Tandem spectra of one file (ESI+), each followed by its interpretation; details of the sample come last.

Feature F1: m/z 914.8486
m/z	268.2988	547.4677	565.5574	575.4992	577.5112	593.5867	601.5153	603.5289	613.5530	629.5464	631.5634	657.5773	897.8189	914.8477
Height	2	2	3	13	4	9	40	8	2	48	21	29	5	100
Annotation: Likely formula C59H108O5 ([M+NH4]+, ion C59H112NO5+). Class: Glycerolipids. (p = 0.89). Eluted at 673 s.
Fragment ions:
  575.4992: C37H67O4+
  593.5867: C39H77O3+
  601.5153: C39H69O4+
  603.5289: C39H71O4+
  613.5530: C41H73O3+
  629.5464: C41H73O4+
  631.5634: C41H75O4+
  657.5773: C43H77O4+
  897.8189: C59H109O5+ loss of NH3
  914.8477: C59H112NO5+ (precursor)

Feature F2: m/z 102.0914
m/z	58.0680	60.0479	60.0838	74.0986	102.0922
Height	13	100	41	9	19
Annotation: Ion formula probably C5H12NO+. Eluted at 590 s.

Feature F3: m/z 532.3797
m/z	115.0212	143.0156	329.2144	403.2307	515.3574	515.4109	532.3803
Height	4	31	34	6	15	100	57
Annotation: Ion formula probably C28H54NO8+. Eluted at 906 s.

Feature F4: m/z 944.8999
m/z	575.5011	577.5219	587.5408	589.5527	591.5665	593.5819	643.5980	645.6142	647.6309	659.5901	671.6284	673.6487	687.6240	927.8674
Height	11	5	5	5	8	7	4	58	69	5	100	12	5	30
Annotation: Ion formula probably C61H118NO5+. Eluted at 694 s.
Fragment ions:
  575.5011: C37H67O4+
  587.5408: C39H71O3+
  589.5527: C39H73O3+
  591.5665: C39H75O3+
  593.5819: C39H77O3+
  643.5980: C43H79O3+
  645.6142: C43H81O3+
  647.6309: C43H83O3+
  671.6284: C45H83O3+
  673.6487: C45H85O3+
  687.6240: C45H83O4+
  927.8674: C61H115O5+ loss of NH3

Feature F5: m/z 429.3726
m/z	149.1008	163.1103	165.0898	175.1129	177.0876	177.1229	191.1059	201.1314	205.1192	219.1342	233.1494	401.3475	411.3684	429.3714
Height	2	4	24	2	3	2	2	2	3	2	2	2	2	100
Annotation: Ion formula C29H49O2+; adduct and structure open. Class: Prenol lipids. A better scan would help confirm this. (p = 0.97). Eluted at 687 s.
Chance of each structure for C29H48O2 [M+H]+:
  0.24 Cc1c(C)c2c(c(C)c1O)C=CC(C)(CCCC(C)CCCC(C)CCCC(C)C)O2
  0.04 C=C(C)C(CCC(C)CCCC(C)C)CCC1(C)CCc2c(C)c(O)c(C)c(C)c2O1
  0.72 none of these
Fragment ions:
  163.1103: C11H15O+
  165.0898: C10H13O2+
  191.1059: C12H15O2+
  429.3714: C29H49O2+ (precursor)

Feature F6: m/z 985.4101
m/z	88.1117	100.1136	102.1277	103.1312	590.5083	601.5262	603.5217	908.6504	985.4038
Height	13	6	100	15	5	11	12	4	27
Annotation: Low-mass fragments fit 102.1277 C6H16N+, 88.1117 C5H14N+. Eluted at 632 s.

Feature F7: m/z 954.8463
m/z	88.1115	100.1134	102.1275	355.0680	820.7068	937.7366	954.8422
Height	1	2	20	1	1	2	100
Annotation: Ion formula probably C61H112NO6+. (p = 0.55). Eluted at 607 s.

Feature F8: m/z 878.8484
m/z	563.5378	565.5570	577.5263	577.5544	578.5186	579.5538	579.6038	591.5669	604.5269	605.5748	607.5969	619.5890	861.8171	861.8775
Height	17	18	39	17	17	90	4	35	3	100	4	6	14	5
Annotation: Ion formula probably C56H112NO5+. A better scan would help confirm this. (p = 0.77). Eluted at 682 s.
Fragment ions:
  563.5378: C37H71O3+
  565.5570: C37H73O3+
  577.5544: C38H73O3+
  579.6038: C39H79O2+
  591.5669: C39H75O3+

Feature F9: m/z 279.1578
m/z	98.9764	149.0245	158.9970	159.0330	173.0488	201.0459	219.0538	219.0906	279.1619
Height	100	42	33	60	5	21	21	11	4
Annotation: Likely calcium adduct ion: CaC10H27N2O4+. (p = 0.73). Eluted at 661 s.

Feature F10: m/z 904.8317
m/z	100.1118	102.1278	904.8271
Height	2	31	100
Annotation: Ion formula probably C57H110NO6+. (p = 0.72). Eluted at 612 s.

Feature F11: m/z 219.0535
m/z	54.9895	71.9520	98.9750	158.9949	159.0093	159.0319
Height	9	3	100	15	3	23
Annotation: Reads as metal adduct ion. (p = 0.60). Eluted at 666 s.

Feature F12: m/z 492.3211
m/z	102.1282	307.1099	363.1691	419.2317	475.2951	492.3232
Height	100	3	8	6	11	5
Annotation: Precursor loses NH3 to 475.2951. Tentative formulas, best first: C30H42N3O3+ (82% of fragment height). If C30H42N3O3+: assigned ions: 475.2951 C30H39N2O3+, 419.2317 C26H31N2O3+, 363.1691 C22H23N2O3+, 102.1282 C6H16N+. Eluted at 752 s.

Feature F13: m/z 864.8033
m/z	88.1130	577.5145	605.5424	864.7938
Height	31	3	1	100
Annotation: Ion formula probably C54H106NO6+. A better scan would help confirm this. Eluted at 609 s.

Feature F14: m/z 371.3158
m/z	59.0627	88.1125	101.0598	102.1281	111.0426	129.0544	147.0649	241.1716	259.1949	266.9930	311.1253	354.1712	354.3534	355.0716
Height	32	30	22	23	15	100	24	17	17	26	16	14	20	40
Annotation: Low-mass fragments fit 102.1281 C6H16N+, 88.1125 C5H14N+. Eluted at 831 s.

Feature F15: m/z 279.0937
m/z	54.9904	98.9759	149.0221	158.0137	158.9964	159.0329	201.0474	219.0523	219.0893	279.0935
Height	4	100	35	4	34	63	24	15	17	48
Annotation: Ion formula C18H16OP+; adduct and structure open. Much of the strong signal is not assigned to this ion. Eluted at 681 s.

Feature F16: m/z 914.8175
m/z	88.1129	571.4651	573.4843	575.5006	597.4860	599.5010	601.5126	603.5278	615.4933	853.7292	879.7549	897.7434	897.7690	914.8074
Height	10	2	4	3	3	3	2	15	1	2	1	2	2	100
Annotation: Ion formula C58H108NO6+; adduct and structure open. A better scan would help confirm this. Eluted at 603 s.

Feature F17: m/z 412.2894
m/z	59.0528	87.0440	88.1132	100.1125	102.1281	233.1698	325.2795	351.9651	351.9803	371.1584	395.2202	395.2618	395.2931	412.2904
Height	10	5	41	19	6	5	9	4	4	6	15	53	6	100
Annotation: Precursor loses NH3 to 395.2618. Low-mass fragments fit 102.1281 C6H16N+, 100.1125 C6H14N+, 87.0440 C4H7O2+. Eluted at 800 s.

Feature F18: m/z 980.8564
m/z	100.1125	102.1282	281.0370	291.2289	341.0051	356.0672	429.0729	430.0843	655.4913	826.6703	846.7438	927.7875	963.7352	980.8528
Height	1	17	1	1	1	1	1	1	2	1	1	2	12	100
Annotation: Ion formula probably C63H112NO6+. What was isolated is the M+2 isotope of that ion. (p = 0.60). Eluted at 610 s.

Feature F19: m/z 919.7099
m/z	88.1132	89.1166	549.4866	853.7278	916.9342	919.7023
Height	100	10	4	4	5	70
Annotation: Ion formula probably C57H100KO6+. This ion alone may not settle the call. Eluted at 621 s.

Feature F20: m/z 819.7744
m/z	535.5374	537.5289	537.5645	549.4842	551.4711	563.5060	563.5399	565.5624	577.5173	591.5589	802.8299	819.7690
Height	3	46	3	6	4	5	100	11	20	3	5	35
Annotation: Ion formula probably C53H103O5+. This ion alone may not settle the call. (p = 0.73). Eluted at 661 s.
Fragment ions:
  549.4842: C35H65O4+
  563.5399: C37H71O3+
  577.5173: C37H69O4+
  819.7690: C53H103O5+ (precursor)

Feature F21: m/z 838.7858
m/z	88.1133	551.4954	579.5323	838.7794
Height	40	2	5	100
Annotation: Ion formula C52H104NO6+; adduct and structure open. A better scan would help confirm this. Eluted at 605 s.

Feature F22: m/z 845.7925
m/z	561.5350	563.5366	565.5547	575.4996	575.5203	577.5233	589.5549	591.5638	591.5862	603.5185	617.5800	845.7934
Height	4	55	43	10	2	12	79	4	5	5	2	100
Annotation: Ion formula probably C55H105O5+. Eluted at 662 s.
Fragment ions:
  563.5366: C37H71O3+
  565.5547: C37H73O3+
  575.4996: C37H67O4+
  589.5549: C39H73O3+
  845.7934: C55H105O5+ (precursor)

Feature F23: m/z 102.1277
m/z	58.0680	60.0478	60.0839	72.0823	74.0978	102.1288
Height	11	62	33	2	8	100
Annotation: Ion formula probably C6H16N+. Eluted at 666 s.

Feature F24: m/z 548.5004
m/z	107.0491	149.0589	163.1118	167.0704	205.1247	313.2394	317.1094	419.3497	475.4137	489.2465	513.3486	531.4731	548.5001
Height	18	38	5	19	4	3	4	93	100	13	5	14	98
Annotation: Likely Irganox 1076, CCCCCCCCCCCCCCCCCCOC(=O)CCc1cc(C(C)(C)C)c(O)c(C(C)(C)C)c1 or a close isomer (C35H62O3, [M+NH4]+). Class: Fatty Acyls. (p = 0.87). Eluted at 945 s.
Chance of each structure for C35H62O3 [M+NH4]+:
  0.39 Irganox 1076, CCCCCCCCCCCCCCCCCCOC(=O)CCc1cc(C(C)(C)C)c(O)c(C(C)(C)C)c1
  0.03 octadecyl 3-(2,3-ditert-butyl-4-hydroxyphenyl)propanoate, CCCCCCCCCCCCCCCCCCOC(=O)CCc1ccc(O)c(C(C)(C)C)c1C(C)(C)C
  0.58 none of these
Fragment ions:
  107.0491: C7H7O+
  149.0589: C9H9O2+
  163.1118: C11H15O+
  167.0704: C9H11O3+
  419.3497: C27H47O3+
  475.4137: C31H55O3+ loss of C4H11N
  531.4731: C35H63O3+ loss of NH3
  548.5001: C35H66NO3+ (precursor)

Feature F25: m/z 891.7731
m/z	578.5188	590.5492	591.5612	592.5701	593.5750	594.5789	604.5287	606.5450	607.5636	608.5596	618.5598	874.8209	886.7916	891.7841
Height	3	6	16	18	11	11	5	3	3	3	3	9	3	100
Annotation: Ion formula probably C57H104NaO5+. This ion alone may not settle the call. Eluted at 662 s.

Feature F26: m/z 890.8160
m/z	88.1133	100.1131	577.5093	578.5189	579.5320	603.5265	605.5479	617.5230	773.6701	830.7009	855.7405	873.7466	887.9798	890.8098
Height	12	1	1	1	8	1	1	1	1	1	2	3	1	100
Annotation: Ion formula C56H108NO6+; adduct and structure open. A better scan would help confirm this. Eluted at 613 s.

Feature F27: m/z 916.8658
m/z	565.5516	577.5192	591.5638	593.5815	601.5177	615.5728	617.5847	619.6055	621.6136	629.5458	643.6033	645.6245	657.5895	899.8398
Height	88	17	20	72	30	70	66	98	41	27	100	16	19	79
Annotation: Likely formula C59H110O5 ([M+NH4]+, ion C59H114NO5+). (p = 0.82). Eluted at 680 s.
Fragment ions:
  565.5516: C37H73O3+
  577.5192: C37H69O4+
  593.5815: C39H77O3+
  615.5728: C41H75O3+
  617.5847: C41H77O3+
  621.6136: C41H81O3+
  643.6033: C43H79O3+
  899.8398: C59H111O5+ loss of NH3

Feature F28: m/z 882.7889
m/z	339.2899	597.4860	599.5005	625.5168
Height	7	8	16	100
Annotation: Likely formula C57H100O5 ([M+NH4]+, ion C57H104NO5+). Class: Glycerolipids. (p = 0.89). Eluted at 644 s.
Fragment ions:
  339.2899: C21H39O3+
  597.4860: C39H65O4+
  599.5005: C39H67O4+
  625.5168: C41H69O4+

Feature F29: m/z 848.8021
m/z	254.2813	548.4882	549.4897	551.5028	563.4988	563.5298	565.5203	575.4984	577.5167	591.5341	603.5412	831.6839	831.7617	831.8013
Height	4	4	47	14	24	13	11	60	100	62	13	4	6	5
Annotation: Likely formula C54H102O5 ([M+NH4]+, ion C54H106NO5+). (p = 0.72). Eluted at 664 s.
Fragment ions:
  549.4897: C35H65O4+
  551.5028: C35H67O4+
  563.4988: C36H67O4+
  565.5203: C36H69O4+
  577.5167: C37H69O4+
  591.5341: C38H71O4+

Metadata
Species: Homo sapiens
Material: plasma
Data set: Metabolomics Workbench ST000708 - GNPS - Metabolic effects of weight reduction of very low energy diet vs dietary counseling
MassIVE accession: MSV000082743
